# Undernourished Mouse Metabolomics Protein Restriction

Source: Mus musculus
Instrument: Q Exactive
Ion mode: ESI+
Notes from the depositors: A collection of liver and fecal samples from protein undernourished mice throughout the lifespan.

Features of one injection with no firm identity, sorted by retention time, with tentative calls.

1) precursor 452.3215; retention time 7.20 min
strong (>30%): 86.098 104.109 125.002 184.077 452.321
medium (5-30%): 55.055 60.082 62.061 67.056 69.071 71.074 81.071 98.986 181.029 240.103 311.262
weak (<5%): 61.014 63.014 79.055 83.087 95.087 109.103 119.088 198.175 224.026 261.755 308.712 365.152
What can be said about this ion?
Low-mass fragments fit 69.071 C5H9+, 60.082 C3H10N+, 55.055 C4H7+.

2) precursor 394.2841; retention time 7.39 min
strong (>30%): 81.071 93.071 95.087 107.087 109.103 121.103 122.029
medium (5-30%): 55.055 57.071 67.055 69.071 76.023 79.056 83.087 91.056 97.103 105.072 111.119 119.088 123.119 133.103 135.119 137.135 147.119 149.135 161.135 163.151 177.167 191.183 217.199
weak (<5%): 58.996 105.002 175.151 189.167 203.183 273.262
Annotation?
Low-mass fragments fit 69.071 C5H9+, 67.055 C5H7+, 57.071 C4H9+, 55.055 C4H7+.

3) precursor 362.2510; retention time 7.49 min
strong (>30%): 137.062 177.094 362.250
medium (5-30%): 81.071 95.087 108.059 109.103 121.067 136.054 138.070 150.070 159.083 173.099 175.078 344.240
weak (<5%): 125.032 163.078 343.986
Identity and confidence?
Precursor loses H2O to 344.240. Low-mass fragments fit 81.071 C6H9+.

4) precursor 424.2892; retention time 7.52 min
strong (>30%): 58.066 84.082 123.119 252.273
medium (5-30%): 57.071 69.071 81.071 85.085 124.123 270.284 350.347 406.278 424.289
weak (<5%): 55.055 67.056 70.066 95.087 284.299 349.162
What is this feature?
Precursor loses H2O to 406.278. Low-mass fragments fit 58.066 C3H8N+, 57.071 C4H9+.

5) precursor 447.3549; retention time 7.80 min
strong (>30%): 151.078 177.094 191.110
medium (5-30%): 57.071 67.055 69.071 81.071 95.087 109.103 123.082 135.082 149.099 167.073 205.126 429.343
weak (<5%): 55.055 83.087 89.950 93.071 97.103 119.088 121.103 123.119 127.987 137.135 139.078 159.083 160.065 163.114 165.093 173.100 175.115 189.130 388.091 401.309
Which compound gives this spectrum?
Low-mass fragments fit 69.071 C5H9+, 67.055 C5H7+, 57.071 C4H9+.

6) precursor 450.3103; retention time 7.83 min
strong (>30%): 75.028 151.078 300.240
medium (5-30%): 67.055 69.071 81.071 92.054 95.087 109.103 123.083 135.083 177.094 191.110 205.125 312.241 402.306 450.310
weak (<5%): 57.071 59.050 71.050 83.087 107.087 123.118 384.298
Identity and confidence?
Low-mass fragments fit 69.071 C5H9+, 67.055 C5H7+.

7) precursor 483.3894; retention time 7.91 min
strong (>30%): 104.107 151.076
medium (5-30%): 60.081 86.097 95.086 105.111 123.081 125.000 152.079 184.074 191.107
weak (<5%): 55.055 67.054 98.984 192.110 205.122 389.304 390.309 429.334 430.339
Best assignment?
Low-mass fragments fit 104.107 C5H14NO+, 95.086 C7H11+, 86.097 C5H12N+, 60.081 C3H10N+. Possible markers: 104.107 (choline).

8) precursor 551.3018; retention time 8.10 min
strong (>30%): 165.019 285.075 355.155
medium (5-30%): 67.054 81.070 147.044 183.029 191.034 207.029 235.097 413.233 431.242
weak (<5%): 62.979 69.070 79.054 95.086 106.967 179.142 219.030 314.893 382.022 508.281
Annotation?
Low-mass fragments fit 81.070 C6H9+, 67.054 C5H7+. Tentative formulas, best first: C33H43O7+ 0.17.

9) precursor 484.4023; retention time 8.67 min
strong (>30%): 57.070 [C4H9+] 69.070 [C5H9+] 71.086 [C5H11+] 85.102 [C6H13+] 321.277 [C21H37O2+]
medium (5-30%): 51.060 55.055 [C4H7+] 75.039 81.070 [C6H9+] 83.086 [C6H11+] 95.086 [C7H11+] 97.102 [C7H13+] 111.117 [C8H15+]
What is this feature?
Best ion formula, uncertain: C28H54NO5+. (p = 0.66)
